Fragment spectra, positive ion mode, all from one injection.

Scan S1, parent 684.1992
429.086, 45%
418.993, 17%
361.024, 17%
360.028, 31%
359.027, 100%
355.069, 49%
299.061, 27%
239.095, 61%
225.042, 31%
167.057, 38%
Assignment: Reads as siloxane background ion. RT 617 s.

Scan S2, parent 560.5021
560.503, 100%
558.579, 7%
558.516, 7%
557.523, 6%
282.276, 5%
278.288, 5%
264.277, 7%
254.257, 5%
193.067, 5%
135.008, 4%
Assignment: Tentative composition C34H67NNaO3+. Another ion of the same compound would help confirm this. RT 613 s.

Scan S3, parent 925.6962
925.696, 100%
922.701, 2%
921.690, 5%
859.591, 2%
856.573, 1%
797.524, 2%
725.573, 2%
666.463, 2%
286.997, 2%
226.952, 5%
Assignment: Tentative composition C52H98N2O9P+. A better scan would help confirm this. RT 603 s.

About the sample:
Source given for the study: animalia
Acquired on: maXis
Preparation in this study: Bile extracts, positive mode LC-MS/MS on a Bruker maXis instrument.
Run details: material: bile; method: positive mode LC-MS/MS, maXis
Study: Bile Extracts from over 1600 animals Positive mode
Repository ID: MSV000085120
